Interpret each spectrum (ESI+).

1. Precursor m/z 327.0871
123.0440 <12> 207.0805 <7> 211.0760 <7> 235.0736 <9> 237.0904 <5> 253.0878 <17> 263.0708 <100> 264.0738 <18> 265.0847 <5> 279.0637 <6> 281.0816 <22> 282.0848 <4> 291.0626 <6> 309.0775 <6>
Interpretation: Likely formula C18H14O6 ([M+H]+, ion C18H15O6+). Estimated probability 0.85. Retention time: 2.9 min.
Annotated peaks: 207.0805: C15H11O+; 211.0760: C14H11O2+; 237.0904: C16H13O2+ (loss of C2H2O4); 263.0708: C17H11O3+ (loss of CH2O2 + H2O); 265.0847: C17H13O3+ (loss of CH2O3); 279.0637: C17H11O4+ (loss of CH4O2); 281.0816: C17H13O4+ (loss of CH2O2); 309.0775: C18H13O5+ (loss of H2O)

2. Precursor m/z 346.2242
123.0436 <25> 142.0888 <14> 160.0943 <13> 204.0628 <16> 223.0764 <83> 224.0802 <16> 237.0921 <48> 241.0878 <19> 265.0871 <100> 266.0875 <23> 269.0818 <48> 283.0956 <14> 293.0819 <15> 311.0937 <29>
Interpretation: Ion formula probably C17H32NO6+. This scan alone may not settle the call. Some main peaks are unassigned, so the spectrum may be mixed. Retention time: 3.2 min.

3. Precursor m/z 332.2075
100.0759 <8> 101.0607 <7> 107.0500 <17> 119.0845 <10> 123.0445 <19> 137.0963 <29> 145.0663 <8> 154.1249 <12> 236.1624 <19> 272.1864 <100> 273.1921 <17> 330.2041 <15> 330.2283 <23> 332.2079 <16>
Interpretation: Likely formula C16H29NO6 ([M+H]+, ion C16H30NO6+). This scan alone may not settle the call. Estimated probability 0.73. Retention time: 3.1 min.
Annotated peaks: 100.0759: C5H10NO+; 101.0607: C5H9O2+; 107.0500: C7H7O+; 137.0963: C9H13O+; 272.1864: C14H26NO4+ (loss of C2H4O2)

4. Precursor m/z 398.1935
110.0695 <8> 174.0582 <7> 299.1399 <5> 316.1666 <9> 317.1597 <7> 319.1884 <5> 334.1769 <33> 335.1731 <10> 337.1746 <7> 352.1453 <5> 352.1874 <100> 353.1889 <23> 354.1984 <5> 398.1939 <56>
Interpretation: Mass differences fit CH2O2 to 352.1874, CH2O2 + H2O to 334.1769. Formula candidates: C21H29NNaO5+ (67% of fragment height). Retention time: 2.6 min.

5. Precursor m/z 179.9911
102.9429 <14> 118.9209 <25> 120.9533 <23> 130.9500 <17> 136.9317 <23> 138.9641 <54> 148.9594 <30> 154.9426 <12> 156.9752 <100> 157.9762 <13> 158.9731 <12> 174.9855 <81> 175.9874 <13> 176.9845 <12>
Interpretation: Likely inorganic or metal-containing ion. Estimated probability 0.80. Retention time: 0.3 min.

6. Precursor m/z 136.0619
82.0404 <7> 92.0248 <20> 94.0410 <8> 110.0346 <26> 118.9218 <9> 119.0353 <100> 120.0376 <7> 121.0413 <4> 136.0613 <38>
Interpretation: Ion formula probably C5H6N5+. This spectrum alone may not be enough to confirm it. Estimated probability 0.75. Retention time: 0.3 min.
Annotated peaks: 82.0404: C3H4N3+ (loss of C2H2N2); 92.0248: C4H2N3+ (loss of CH4N2); 94.0410: C4H4N3+ (loss of CH2N2); 119.0353: C5H3N4+ (loss of NH3); 136.0613: precursor

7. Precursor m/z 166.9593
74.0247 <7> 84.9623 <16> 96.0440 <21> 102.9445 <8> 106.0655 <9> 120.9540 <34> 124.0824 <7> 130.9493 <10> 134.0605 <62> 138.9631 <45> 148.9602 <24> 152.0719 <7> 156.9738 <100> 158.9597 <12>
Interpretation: Likely inorganic or metal-containing ion. Estimated probability 0.80. Retention time: 0.3 min.

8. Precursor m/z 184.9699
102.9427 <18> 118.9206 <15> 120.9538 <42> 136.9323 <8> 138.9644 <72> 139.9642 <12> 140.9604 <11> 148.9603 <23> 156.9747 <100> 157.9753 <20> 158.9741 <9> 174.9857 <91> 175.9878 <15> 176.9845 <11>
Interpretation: Likely inorganic or metal-containing ion. Estimated probability 0.80. Retention time: 0.3 min.

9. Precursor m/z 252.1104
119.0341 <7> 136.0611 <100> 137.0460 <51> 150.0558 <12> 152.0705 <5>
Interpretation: [M+H]+ of C10H13N5O3; best candidate, uncertain: Deoxyadenosine, Nc1ncnc2c1ncn2C1CC(O)C(CO)O1. Estimated probability 0.58. Retention time: 0.4 min.
Possible structures for C10H13N5O3 [M+H]+ (probability): Deoxyadenosine, Nc1ncnc2c1ncn2C1CC(O)C(CO)O1 (0.58); 5'-deoxyadenosine, CC1OC(n2cnc3c(N)ncnc32)C(O)C1O (0.04); cordycepin, Nc1ncnc2c1ncn2C1OC(CO)CC1O (0.04); other (0.34)
Annotated peaks: 136.0611: C5H6N5+; 150.0558: C8H8NO2+; 152.0705: C8H10NO2+

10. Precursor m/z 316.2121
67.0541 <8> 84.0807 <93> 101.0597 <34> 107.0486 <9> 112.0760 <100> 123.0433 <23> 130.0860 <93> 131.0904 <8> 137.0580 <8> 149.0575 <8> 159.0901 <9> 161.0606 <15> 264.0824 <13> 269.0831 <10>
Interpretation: Ion formula probably C16H30NO5+. Estimated probability 0.51. Retention time: 3.2 min.
Annotated peaks: 67.0541: C5H7+; 84.0807: C5H10N+; 101.0597: C5H9O2+; 107.0486: C7H7O+; 112.0760: C6H10NO+; 130.0860: C6H12NO2+; 161.0606: C10H9O2+

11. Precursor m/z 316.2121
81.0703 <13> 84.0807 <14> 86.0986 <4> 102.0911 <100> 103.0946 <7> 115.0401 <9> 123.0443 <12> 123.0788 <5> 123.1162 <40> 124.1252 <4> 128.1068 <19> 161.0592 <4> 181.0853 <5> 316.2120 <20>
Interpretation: Likely formula C16H29NO5 ([M+H]+, ion C16H30NO5+). Estimated probability 0.89. Retention time: 2.5 min.
Possible structures for C16H29NO5 [M+H]+ (probability): COC(=O)CCC(=O)OCCN1C(C)(C)CC(O)CC1(C)C (0.11); CC1(C)CC(OC(=O)CCCC(=O)O)CC(C)(C)N1CCO (in silico) (0.03); COC(=O)CCC(=O)OC1CC(C)(C)N(CCO)C(C)(C)C1 (in silico) (0.03); other (0.83)
Annotated peaks: 81.0703: C6H9+; 84.0807: C5H10N+; 102.0911: C5H12NO+; 123.1162: C9H15+; 128.1068: C7H14NO+; 161.0592: C10H9O2+; 316.2120: precursor

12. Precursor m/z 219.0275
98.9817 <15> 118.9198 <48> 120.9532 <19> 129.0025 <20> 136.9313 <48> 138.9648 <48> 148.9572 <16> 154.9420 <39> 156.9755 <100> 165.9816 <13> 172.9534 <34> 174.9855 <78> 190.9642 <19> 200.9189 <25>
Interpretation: Likely inorganic or metal-containing ion. Estimated probability 0.80. Retention time: 0.3 min.

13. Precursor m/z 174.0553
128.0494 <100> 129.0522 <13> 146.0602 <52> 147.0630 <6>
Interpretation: [M+H]+ of C10H7NO2; best candidate, uncertain: 2-quinolinecarboxylic acid, O=C(O)c1ccc2ccccc2n1. Estimated probability 0.64. Retention time: 1.4 min.
Possible structures for C10H7NO2 [M+H]+ (probability): 2-quinolinecarboxylic acid, O=C(O)c1ccc2ccccc2n1 (0.64); other (0.36)
Annotated peaks: 128.0494: C9H6N+ (loss of CH2O2); 146.0602: C9H8NO+ (loss of CO)

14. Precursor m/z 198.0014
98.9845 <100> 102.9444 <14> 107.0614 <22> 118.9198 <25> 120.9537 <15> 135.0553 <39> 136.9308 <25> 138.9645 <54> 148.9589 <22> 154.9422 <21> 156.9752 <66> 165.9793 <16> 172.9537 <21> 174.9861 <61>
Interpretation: Likely inorganic or metal-containing ion. Estimated probability 0.80. Retention time: 0.3 min.

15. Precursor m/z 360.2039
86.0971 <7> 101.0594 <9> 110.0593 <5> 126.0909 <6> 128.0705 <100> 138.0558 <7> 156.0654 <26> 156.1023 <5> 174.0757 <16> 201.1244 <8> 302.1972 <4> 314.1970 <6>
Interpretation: Likely formula C17H29NO7 ([M+H]+, ion C17H30NO7+). Estimated probability 0.86. Retention time: 3.1 min.
Annotated peaks: 86.0971: C5H12N+; 101.0594: C5H9O2+; 110.0593: C6H8NO+; 126.0909: C7H12NO+; 128.0705: C6H10NO2+; 138.0558: C7H8NO2+; 156.0654: C7H10NO3+; 156.1023: C8H14NO2+; 174.0757: C7H12NO4+; 302.1972: C15H28NO5+ (loss of C2H2O2); 314.1970: C16H28NO5+ (loss of CH2O2)

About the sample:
Species: Ceratotherium simum simum
Mass spectrometer: maXis
Preparation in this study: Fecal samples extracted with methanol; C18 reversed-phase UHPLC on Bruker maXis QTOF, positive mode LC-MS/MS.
This injection: method: C18 UHPLC, Bruker maXis QTOF, positive mode; material: feces; extract: methanol
Dataset: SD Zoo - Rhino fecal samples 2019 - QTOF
Tags: rhino, transition, fecal metabolome
MassIVE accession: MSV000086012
